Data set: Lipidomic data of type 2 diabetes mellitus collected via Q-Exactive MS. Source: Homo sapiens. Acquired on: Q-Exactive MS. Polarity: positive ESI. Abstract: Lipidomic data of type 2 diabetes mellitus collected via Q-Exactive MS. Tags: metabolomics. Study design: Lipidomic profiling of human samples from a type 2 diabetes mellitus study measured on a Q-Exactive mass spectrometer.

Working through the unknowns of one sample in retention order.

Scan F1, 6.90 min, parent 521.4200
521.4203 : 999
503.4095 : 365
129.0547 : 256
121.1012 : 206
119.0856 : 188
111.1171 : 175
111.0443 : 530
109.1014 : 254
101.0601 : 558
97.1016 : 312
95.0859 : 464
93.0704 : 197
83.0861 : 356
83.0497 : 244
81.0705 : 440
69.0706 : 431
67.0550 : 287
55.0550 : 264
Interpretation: Low-mass fragments fit 129.0547 C6H9O3+, 121.1012 C9H13+, 119.0856 C9H11+, 111.1171 C8H15+, 111.0443 C6H7O2+, 109.1014 C8H13+, 101.0601 C5H9O2+, 97.1016 C7H13+, 95.0859 C7H11+, 93.0704 C7H9+, 83.0861 C6H11+, 83.0497 C5H7O+, 81.0705 C6H9+, 69.0706 C5H9+, 67.0550 C5H7+. No formula scored well. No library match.

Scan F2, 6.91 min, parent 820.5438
820.5450 : 999 (C44H80NNaO9P+ precursor)
761.4731 : 273 (C41H71NaO9P+ loss of C3H9N)
638.4772 : 179
637.4789 : 820
196.0385 : 51 (C5H11NO5P+)
195.0354 : 82
185.0767 : 52
184.0731 : 945
146.9815 : 646 (C2H5NaO4P+)
125.0001 : 89
121.1013 : 57 (C9H13+)
116.9684 : 165
109.1013 : 51 (C8H13+)
105.0707 : 52 (C8H9+)
95.0859 : 56 (C7H11+)
86.0969 : 679 (C5H12N+)
81.0705 : 154 (C6H9+)
67.0549 : 72 (C5H7+)
Interpretation: Ion formula probably C44H80NNaO9P+. (p = 0.76)

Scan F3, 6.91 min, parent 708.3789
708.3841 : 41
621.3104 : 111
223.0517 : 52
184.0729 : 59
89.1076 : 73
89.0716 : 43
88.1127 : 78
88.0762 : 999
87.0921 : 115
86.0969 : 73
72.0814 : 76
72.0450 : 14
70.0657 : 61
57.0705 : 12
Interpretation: Low-mass fragments fit 89.1076 C4H13N2+, 88.1127 C5H14N+, 88.0762 C4H10NO+, 87.0921 C4H11N2+, 86.0969 C5H12N+, 72.0814 C4H10N+, 70.0657 C4H8N+. No formula scored well. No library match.

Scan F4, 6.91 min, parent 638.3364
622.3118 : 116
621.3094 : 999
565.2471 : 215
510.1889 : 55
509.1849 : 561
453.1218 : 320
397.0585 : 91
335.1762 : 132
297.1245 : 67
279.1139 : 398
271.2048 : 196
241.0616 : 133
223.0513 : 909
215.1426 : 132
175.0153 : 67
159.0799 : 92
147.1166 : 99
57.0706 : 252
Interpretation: The ion is C33H54NO7P2+.

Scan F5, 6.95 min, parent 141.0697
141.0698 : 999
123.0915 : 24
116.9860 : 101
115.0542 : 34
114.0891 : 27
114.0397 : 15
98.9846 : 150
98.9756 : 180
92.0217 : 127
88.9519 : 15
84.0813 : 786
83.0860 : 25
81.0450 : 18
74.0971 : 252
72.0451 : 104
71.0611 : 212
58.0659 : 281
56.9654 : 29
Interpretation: No formula scored well. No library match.

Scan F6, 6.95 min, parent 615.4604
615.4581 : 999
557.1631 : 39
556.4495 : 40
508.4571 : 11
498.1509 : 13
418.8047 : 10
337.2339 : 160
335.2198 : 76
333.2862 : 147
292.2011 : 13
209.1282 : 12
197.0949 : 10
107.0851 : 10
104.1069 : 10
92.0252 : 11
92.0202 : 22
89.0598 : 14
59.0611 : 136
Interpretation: Ion formula probably C36H64NaO6+. This scan alone may not settle the call.

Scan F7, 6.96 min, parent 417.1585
417.1586 : 605 (C19H31O6P2+ precursor)
387.1481 : 51
361.0962 : 159
331.0855 : 23
305.0340 : 23
229.0021 : 66
210.9922 : 25
165.0310 : 157
159.0203 : 32
147.1166 : 129 (C11H15+)
147.0204 : 145 (C5H8O3P+)
117.0101 : 999
92.0212 : 21
91.0546 : 23
89.0155 : 29
83.0497 : 75 (C5H7O+)
75.0001 : 74
57.0707 : 103 (C4H9+)
Interpretation: [M+H]+ of C19H30O6P2; a weak lead is CC(C)(C)c1ccc(OP2OCC3(COP(O)OC3)CO2)c(C(C)(C)C)c1 or something close to it. (p = 0.51).
Candidates for C19H30O6P2 [M+H]+, with the chance of each: CC(C)(C)c1ccc(OP2OCC3(COP(O)OC3)CO2)c(C(C)(C)C)c1 0.42; CCCCOP1OCC2(CO1)COP(Oc1ccc(C(C)(C)C)cc1)OC2 (in silico) 0.03; not listed 0.55

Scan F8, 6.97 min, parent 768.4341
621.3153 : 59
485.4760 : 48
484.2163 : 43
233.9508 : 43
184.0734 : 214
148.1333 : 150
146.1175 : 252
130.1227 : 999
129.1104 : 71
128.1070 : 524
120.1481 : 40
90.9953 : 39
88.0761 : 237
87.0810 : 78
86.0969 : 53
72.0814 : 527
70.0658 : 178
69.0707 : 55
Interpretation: Low-mass fragments fit 148.1333 C7H18NO2+, 146.1175 C7H16NO2+, 130.1227 C7H16NO+, 128.1070 C7H14NO+, 88.0761 C4H10NO+, 87.0810 C5H11O+, 86.0969 C5H12N+, 72.0814 C4H10N+, 70.0658 C4H8N+. Possible markers: 70.0658 (proline immonium). No formula scored well. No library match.

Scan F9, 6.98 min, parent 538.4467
521.4195 : 999
503.4086 : 601
467.3903 : 172 (C32H51O2+ loss of H9NO3)
405.3699 : 174
391.3569 : 270 (C26H47O2+ loss of C6H13NO3)
223.1694 : 204 (C14H23O2+)
121.1011 : 210 (C9H13+)
111.0443 : 463 (C6H7O2+)
109.1014 : 228 (C8H13+)
101.0600 : 421 (C5H9O2+)
97.1014 : 281 (C7H13+)
95.0860 : 372 (C7H11+)
93.0702 : 178 (C7H9+)
83.0861 : 244 (C6H11+)
83.0498 : 202 (C5H7O+)
81.0705 : 431 (C6H9+)
69.0705 : 312 (C5H9+)
67.0550 : 272 (C5H7+)
Interpretation: Ion formula probably C32H60NO5+. This scan alone may not settle the call. (p = 0.71)

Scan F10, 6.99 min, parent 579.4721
92.0220 : 33
59.0612 : 999 (C2H7N2+)
Interpretation: Ion formula probably C34H63N2O5+. Another ion of the same compound would help confirm this. (p = 0.55)

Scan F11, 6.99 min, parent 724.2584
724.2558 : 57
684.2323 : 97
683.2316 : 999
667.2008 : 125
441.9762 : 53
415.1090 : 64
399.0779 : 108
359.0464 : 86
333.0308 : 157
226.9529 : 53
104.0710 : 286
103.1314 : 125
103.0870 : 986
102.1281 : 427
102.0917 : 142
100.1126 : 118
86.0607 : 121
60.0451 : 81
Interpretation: Low-mass fragments fit 104.0710 C4H10NO2+, 103.0870 C4H11N2O+, 102.1281 C6H16N+, 102.0917 C5H12NO+, 100.1126 C6H14N+, 86.0607 C4H8NO+, 60.0451 C2H6NO+. No formula scored well. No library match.

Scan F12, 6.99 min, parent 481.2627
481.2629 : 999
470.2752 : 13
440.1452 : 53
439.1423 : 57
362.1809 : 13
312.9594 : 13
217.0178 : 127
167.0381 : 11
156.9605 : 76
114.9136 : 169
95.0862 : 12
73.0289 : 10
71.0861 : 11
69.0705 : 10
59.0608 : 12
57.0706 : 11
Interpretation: Low-mass fragments fit 95.0862 C7H11+, 73.0289 C3H5O2+, 71.0861 C5H11+, 69.0705 C5H9+, 59.0608 C2H7N2+, 57.0706 C4H9+. No formula scored well. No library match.

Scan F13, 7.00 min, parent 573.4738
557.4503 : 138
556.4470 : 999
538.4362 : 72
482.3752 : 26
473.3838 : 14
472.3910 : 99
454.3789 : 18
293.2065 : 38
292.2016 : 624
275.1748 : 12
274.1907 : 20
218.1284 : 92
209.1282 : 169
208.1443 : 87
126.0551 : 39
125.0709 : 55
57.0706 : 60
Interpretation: C34H61N4O3+; most likely C34H57N3O3 as [M+NH4]+. No structure assigned.

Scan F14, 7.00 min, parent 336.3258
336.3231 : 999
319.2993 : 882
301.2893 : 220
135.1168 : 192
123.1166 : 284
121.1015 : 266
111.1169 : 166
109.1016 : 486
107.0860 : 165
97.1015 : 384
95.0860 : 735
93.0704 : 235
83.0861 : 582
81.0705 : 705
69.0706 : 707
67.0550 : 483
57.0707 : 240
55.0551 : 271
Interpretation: Precursor loses NH3 to 319.2993, H2O + NH3 to 301.2893. Low-mass fragments fit 135.1168 C10H15+, 121.1015 C9H13+, 111.1169 C8H15+, 109.1016 C8H13+, 107.0860 C8H11+, 97.1015 C7H13+, 95.0860 C7H11+, 93.0704 C7H9+, 83.0861 C6H11+, 81.0705 C6H9+, 69.0706 C5H9+. No formula scored well. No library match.

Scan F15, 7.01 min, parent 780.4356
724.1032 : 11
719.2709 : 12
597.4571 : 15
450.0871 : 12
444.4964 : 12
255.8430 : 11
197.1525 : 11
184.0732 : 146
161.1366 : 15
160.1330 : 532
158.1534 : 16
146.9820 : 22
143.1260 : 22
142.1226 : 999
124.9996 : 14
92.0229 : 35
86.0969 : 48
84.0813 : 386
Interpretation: Low-mass fragments fit 142.1226 C8H16NO+, 84.0813 C5H10N+. Possible markers: 84.0813 (lysine or pipecolate immonium). No formula scored well. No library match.

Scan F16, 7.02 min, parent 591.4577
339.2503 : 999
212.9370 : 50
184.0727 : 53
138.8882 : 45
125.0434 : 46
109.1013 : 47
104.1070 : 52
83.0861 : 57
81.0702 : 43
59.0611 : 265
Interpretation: Low-mass fragments fit 104.1070 C5H14NO+, 83.0861 C6H11+, 59.0611 C2H7N2+. Candidate ion formulas, none certain: C31H63N2O8+ (score 0.46, explains 73%). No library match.

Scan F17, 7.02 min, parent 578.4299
578.4280 : 999 (C34H57N3NaO3+ precursor)
560.4767 : 20
559.4681 : 24
147.1168 : 10 (C11H15+)
139.1118 : 11 (C9H15O+)
133.1015 : 10 (C10H13+)
121.1013 : 26 (C9H13+)
109.1015 : 10 (C8H13+)
107.0859 : 10 (C8H11+)
97.1014 : 33 (C7H13+)
95.0861 : 38 (C7H11+)
93.0702 : 21 (C7H9+)
92.0235 : 13
83.0860 : 23 (C6H11+)
81.0706 : 47 (C6H9+)
69.0705 : 35 (C5H9+)
67.0549 : 34 (C5H7+)
59.0612 : 214 (C2H7N2+)
Interpretation: C34H57N3NaO3+; most likely C34H57N3O3 as [M+Na]+. No structure assigned. Another ion of the same compound would help confirm this. (p = 0.71)

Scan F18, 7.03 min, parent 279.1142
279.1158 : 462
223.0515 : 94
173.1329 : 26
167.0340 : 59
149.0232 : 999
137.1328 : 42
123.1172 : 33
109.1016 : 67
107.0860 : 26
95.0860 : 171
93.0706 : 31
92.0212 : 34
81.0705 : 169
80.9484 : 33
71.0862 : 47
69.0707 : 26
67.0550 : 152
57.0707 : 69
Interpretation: Low-mass fragments fit 109.1016 C8H13+, 95.0860 C7H11+, 81.0705 C6H9+, 67.0550 C5H7+. Candidate ion formulas, none certain: C15H20O3P+ (score 0.15, explains 70%). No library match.

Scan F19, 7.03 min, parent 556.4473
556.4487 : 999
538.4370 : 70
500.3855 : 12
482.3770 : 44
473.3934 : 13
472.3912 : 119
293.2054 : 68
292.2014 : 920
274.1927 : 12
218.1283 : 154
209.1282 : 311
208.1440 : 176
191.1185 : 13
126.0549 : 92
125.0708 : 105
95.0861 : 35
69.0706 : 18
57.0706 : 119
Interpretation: Ion formula probably C34H58N3O3+. Another ion of the same compound would help confirm this.

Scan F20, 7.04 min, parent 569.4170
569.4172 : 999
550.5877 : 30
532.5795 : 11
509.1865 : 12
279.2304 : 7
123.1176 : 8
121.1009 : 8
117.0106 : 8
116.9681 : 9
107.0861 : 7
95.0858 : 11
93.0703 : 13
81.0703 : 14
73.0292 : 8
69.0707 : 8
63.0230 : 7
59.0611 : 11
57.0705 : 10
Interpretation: Low-mass fragments fit 123.1176 C9H15+, 107.0861 C8H11+, 95.0858 C7H11+, 93.0703 C7H9+, 81.0703 C6H9+, 73.0292 C3H5O2+, 63.0230 C5H3+, 57.0705 C4H9+. No formula scored well. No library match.

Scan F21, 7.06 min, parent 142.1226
142.1226 : 651 (C8H16NO+ precursor)
99.0809 : 21
85.0846 : 23
84.0813 : 999 (C5H10N+ loss of C3H6O)
83.0861 : 26
72.0450 : 57 (C3H6NO+ loss of C5H10)
71.0611 : 69
70.0659 : 20
67.0548 : 18
58.0659 : 391 (C3H8N+ loss of C5H8O)
Interpretation: C8H16NO+; most likely C8H15NO as [M+H]+. No structure assigned. (p = 0.72)

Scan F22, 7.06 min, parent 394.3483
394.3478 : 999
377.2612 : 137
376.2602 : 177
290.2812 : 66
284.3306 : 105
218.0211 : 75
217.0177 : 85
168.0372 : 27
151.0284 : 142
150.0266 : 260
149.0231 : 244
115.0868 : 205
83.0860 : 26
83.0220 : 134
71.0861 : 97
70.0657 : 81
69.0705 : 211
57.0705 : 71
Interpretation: Low-mass fragments fit 115.0868 C5H11N2O+, 83.0860 C6H11+, 71.0861 C5H11+, 70.0657 C4H8N+, 69.0705 C5H9+, 57.0705 C4H9+. Possible markers: 70.0657 (proline immonium). No formula scored well. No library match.

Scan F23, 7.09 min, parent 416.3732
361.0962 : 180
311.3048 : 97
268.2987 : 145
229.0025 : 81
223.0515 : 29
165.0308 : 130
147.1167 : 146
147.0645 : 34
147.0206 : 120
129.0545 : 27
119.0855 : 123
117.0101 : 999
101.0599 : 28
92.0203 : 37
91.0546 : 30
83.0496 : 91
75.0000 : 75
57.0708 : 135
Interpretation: Ion formula probably C24H50NO4+. This scan alone may not settle the call. Much of the strong signal is not assigned to this ion.

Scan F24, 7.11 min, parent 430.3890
430.3886 : 16 (C25H52NO4+ precursor)
311.3061 : 36
268.2990 : 61
237.0826 : 170
195.0360 : 201
150.0582 : 72
134.9779 : 13
133.0315 : 32
116.9681 : 245
104.0531 : 30
92.0216 : 36
85.0653 : 14
71.0863 : 11
60.0816 : 999 (C3H10N+)
59.0612 : 139
Interpretation: Ion formula probably C25H52NO4+. (p = 0.51)

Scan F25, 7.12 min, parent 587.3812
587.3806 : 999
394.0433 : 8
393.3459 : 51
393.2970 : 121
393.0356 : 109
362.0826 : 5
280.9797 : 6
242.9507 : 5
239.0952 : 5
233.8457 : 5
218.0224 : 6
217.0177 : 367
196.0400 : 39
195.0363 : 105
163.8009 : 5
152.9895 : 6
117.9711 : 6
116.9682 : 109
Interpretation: The ion is C35H52N2NaO4+. Another ion of the same compound would help confirm this.
